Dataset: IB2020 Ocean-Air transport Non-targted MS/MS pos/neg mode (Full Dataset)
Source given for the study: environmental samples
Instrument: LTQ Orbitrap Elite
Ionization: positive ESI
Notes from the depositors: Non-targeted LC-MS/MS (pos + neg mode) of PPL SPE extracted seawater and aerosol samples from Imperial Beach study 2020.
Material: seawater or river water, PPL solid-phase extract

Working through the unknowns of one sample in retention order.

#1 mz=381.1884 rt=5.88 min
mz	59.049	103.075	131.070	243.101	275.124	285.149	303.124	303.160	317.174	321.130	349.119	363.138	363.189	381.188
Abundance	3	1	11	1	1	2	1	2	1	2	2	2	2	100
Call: C18H30NaO7+; most likely C18H30O7 as [M+Na]+. No structure assigned. This scan alone may not settle the call.
Peak assignments: m/z 59.049 C3H7O+ | m/z 103.075 C5H11O2+ | m/z 131.070 C6H11O3+ | m/z 243.101 C15H15O3+ | m/z 275.124 C14H20NaO4+ | m/z 381.188 precursor

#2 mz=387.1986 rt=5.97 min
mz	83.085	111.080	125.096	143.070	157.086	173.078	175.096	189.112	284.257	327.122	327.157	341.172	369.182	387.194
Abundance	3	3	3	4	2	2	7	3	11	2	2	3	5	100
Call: Small ions: 157.086 C8H13O3+, 143.070 C7H11O3+, 125.096 C8H13O+, 111.080 C7H11O+, 83.085 C6H11+. No confident formula. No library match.

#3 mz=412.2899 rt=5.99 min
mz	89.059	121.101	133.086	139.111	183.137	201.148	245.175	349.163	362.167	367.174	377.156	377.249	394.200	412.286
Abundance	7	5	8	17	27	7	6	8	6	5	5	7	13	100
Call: Small ions: 139.111 C9H15O+, 133.086 C6H13O3+, 121.101 C9H13+, 89.059 C4H9O2+. Commonly read as 133.086 (polyethylene glycol unit), 89.059 (polyethylene glycol unit), though other structures fit. No confident formula. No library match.

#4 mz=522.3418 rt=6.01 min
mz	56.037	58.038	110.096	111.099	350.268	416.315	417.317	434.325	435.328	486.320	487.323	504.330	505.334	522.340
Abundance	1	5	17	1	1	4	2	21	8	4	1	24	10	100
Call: Ion formula probably C29H48NO7+.
Peak assignments: m/z 110.096 C7H12N+ | m/z 416.315 C26H42NO3+ | m/z 434.325 C26H44NO4+ (C3H4O3 lost) | m/z 486.320 C29H44NO5+ (2 H2O lost) | m/z 504.330 C29H46NO6+ (H2O lost) | m/z 522.340 precursor

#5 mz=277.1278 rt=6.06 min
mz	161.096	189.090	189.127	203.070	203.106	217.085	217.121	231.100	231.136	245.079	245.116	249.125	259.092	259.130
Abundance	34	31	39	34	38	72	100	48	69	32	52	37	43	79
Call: Ion formula probably C12H21O7+. This scan alone may not settle the call.

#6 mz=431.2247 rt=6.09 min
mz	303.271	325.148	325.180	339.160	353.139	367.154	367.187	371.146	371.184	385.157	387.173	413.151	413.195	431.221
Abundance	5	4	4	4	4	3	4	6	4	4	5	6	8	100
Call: Ion formula probably C17H31N6O7+. This spectrum alone may not be enough to confirm it.

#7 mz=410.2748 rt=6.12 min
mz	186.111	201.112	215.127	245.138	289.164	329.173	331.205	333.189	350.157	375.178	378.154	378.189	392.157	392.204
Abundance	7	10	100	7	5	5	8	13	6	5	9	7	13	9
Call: Candidate ion formulas, none certain: C19H40NO8+ 0.12. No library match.

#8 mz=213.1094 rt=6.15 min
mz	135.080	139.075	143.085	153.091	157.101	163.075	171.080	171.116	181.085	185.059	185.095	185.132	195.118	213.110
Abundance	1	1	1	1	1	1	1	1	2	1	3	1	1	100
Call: Small ions: 139.075 C8H11O2+. No confident formula. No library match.

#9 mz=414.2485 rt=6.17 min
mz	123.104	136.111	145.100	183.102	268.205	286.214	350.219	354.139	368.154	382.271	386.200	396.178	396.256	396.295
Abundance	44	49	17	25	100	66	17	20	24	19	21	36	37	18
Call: Ion formula probably C21H36NO7+. This scan alone may not settle the call.

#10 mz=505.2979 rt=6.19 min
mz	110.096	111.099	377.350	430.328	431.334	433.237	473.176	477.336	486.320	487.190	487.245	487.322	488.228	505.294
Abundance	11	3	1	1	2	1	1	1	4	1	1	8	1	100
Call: Ion formula C23H46NaO10+; adduct and structure open. Another ion of the same compound would help confirm this.

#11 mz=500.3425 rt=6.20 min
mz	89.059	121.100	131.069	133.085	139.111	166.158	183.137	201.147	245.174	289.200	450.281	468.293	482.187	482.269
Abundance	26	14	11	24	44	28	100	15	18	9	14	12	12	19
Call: Ion formula C23H50NO10+; adduct and structure open. This scan alone may not settle the call.
Peak assignments: m/z 89.059 C4H9O2+ | m/z 121.100 C9H13+ | m/z 131.069 C6H11O3+ | m/z 133.085 C6H13O3+ | m/z 139.111 C9H15O+ | m/z 166.158 C11H20N+ | m/z 183.137 C11H19O2+ | m/z 201.147 C11H21O3+ | m/z 245.174 C13H25O4+

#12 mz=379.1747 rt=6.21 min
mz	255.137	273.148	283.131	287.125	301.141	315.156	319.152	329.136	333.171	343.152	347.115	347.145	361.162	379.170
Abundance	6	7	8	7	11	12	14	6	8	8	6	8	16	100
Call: Precursor loses H2O to 361.162, 2 H2O to 343.152, C2H4O2 to 319.152, CH2O2 + H2O to 315.156. No confident formula. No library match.

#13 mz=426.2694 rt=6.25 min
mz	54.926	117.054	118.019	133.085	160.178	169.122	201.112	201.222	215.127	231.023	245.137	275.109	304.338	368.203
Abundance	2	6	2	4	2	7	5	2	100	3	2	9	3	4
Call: Candidate ion formulas, none certain: C19H40NO9+ 0.62. Top candidate: [M+NH4]+ of C19H36O9. If C19H40NO9+: main product ions: 215.127 C11H19O4+, 201.112 C10H17O4+, 169.122 C10H17O2+, 117.054 C5H9O3+. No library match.

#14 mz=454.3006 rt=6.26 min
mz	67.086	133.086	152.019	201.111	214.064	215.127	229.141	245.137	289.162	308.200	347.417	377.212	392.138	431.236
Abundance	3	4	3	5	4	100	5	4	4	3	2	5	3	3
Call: Candidate ion formulas, none certain: C21H44NO9+ 0.64. Top candidate: [M+NH4]+ of C21H40O9. If C21H44NO9+: main product ions: 245.137 C12H21O5+, 215.127 C11H19O4+, 201.111 C10H17O4+, 133.086 C6H13O3+. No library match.

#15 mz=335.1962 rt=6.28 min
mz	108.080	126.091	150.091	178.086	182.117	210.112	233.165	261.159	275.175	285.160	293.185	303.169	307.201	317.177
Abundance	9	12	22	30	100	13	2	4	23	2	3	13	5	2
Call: C18H27N2O4+; most likely C18H26N2O4 as [M+H]+. No structure assigned.
Peak assignments: m/z 108.080 C7H10N+ | m/z 126.091 C7H12NO+ | m/z 150.091 C9H12NO+ | m/z 178.086 C10H12NO2+ | m/z 182.117 C10H16NO2+ | m/z 210.112 C11H16NO3+ | m/z 275.175 C16H23N2O2+ (C2H4O2 lost) | m/z 303.169 C17H23N2O3+ (CH4O lost) | m/z 307.201 C17H27N2O3+ (CO lost)
